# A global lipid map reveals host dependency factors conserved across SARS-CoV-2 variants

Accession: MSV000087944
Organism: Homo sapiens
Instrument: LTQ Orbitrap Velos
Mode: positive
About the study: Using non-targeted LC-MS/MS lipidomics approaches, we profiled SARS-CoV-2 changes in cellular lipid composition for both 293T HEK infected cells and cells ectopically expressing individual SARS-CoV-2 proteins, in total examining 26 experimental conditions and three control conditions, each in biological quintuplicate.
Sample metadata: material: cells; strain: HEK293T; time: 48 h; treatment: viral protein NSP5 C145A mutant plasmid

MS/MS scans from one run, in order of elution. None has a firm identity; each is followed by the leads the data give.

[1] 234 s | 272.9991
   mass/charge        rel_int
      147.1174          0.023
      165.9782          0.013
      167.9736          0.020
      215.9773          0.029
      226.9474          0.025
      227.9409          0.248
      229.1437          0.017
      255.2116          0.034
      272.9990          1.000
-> Reads as inorganic or metal-containing ion.

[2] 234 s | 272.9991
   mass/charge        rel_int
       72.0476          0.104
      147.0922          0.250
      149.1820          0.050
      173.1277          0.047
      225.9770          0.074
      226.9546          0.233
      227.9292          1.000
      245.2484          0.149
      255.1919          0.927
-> Reads as inorganic or metal-containing ion. This scan alone may not settle the call.

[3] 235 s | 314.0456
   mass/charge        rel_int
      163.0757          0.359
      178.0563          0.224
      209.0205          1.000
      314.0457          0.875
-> Formula candidates: C11H12N3O6S+, score 0.14; C14H13NNaO4S+, score 0.08.

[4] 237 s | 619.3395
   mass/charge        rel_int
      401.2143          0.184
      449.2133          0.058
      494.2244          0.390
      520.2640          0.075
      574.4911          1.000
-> Best ion formula, uncertain: C37H43N6O3+. This scan alone may not settle the call. Much of the strong signal is not assigned to this ion.

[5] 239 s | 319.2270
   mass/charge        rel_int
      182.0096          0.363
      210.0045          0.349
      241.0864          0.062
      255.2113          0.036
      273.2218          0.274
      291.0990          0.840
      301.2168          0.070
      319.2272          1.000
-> Ion C20H31O3+, likely [M+H]+ of C20H30O3; structure open.

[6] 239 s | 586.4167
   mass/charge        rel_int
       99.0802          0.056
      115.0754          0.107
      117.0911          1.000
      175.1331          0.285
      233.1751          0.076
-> Formula candidates: C28H60NO11+, score 0.75. Top candidate: [M+NH4]+ of C28H56O11. Assuming C28H60NO11+: assigned ions: 233.1751 C12H25O4+, 175.1331 C9H19O3+, 117.0911 C6H13O2+, 115.0754 C6H11O2+, 99.0802 C6H11O+.

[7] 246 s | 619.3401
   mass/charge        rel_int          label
      100.1123          0.287      C6H14N+
      106.0654          0.608       C7H8N+
      132.0447          0.100      C8H6NO+
      177.1025          0.102   C10H13N2O+
      199.1235          0.118    C13H15N2+
      225.1028          0.175   C14H13N2O+
      268.1087          0.156  C15H14N3O2+
      270.1608          0.483   C16H20N3O+
      296.1401          0.555  C17H18N3O2+
      312.1503          0.077    C21H18N3+
      324.2079          0.205   C20H26N3O+
      350.1870          0.215  C21H24N3O2+
      401.1982          0.816  C24H25N4O2+
      405.2083          0.299    C27H25N4+
      449.1982          1.000  C28H25N4O2+
      475.1778          0.101  C29H23N4O3+
      492.2044          0.136  C29H26N5O3+
      574.2822          0.146 C35H36N5O3+ (loss of C2H7N)
-> Ion C37H43N6O3+, likely [M+H]+ of C37H42N6O3; structure open.
Ranked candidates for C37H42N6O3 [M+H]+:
  CCNC(=O)Nc1ccc(Cc2ccc(NC(=O)Nc3ccc(Cc4ccc(NC(=O)NC5CCCCC5)cc4)cc3)cc2)cc1 (in silico) 0.15
  none of these 0.85

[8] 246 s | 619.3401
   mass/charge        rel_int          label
      401.2257          0.344      C31H29+
      449.2176          0.107
      493.5270          0.050
      494.3088          0.780
      520.2948          0.167
      574.2967          1.000 C36H38N4O3+•
-> Ion C37H43N6O3+, likely [M+H]+ of C37H42N6O3; structure open. This scan alone may not settle the call.
Ranked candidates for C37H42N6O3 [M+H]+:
  CCNC(=O)Nc1ccc(Cc2ccc(NC(=O)Nc3ccc(Cc4ccc(NC(=O)NC5CCCCC5)cc4)cc3)cc2)cc1 (in silico) 0.11
  none of these 0.89
